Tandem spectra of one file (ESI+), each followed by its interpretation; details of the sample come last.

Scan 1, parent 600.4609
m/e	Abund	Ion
79.0543	202	C6H7+
81.0699	354	C6H9+
93.0698	284	C7H9+
95.0856	302	C7H11+
105.0699	205	C8H9+
107.0851	211	C8H11+
109.1010	118	C8H13+
119.0855	149	C9H11+
121.1010	178	C9H13+
131.0858	88	C10H11+
133.1012	114	C10H13+
135.1168	82	C10H15+
145.1014	125	C11H13+
147.1168	175	C11H15+
149.1325	66	C11H17+
157.1008	82	C12H13+
171.1169	77	C13H15+
189.1638	69	C14H21+
213.1638	166	C16H21+
231.1737	145	C16H23O+
305.2100	244	C19H29O3+
335.2580	1000	C21H35O3+
Result: Ion formula probably C37H62NO5+. Eluted at 606 s.

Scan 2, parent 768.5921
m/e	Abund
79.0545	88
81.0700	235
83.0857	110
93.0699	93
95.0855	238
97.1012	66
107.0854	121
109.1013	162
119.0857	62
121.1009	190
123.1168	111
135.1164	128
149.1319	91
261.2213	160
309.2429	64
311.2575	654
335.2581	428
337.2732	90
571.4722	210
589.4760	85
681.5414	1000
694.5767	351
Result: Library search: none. No formula scored well. Low-mass fragments fit 149.1319 C11H17+, 135.1164 C10H15+, 123.1168 C9H15+, 121.1009 C9H13+, 119.0857 C9H11+, 109.1013 C8H13+, 107.0854 C8H11+, 97.1012 C7H13+, 95.0855 C7H11+, 93.0699 C7H9+, 83.0857 C6H11+, 81.0700 C6H9+, 79.0545 C6H7+. Eluted at 608 s.

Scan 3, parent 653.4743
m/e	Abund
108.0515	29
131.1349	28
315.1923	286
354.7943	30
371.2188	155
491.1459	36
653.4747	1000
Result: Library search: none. Ranked ion formulas (unconfirmed): C34H70O9P+ (57% of fragment height). Eluted at 631 s.

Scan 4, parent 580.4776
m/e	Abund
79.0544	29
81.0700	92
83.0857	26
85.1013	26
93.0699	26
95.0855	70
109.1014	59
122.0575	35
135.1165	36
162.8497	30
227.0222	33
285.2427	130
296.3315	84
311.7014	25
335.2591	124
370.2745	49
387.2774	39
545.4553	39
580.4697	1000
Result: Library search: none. Ranked ion formulas (unconfirmed): C31H66NO8+ (63% of fragment height). Under C31H66NO8+: fragments: 296.3315 C20H42N+, 285.2427 C17H33O3+, 135.1165 C10H15+, 109.1014 C8H13+, 95.0855 C7H11+, 93.0699 C7H9+, 85.1013 C6H13+, 83.0857 C6H11+, 81.0700 C6H9+, 79.0544 C6H7+. Eluted at 663 s.

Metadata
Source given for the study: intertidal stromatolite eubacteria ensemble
Mass spectrometer: Q Exactive
Preparation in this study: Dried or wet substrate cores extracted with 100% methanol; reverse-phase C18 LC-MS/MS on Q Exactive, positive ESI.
Sample: core depth: top; time: day 2; material: stromatolite substrate core; extract: methanol (100%); method: C18 reverse phase, positive ESI, Q Exactive; setting: Middle of pool
Data set: South African (Nov 2018) and San Diego (Jan 2019) stromatolites tissue/substrate only ESI+
Accession: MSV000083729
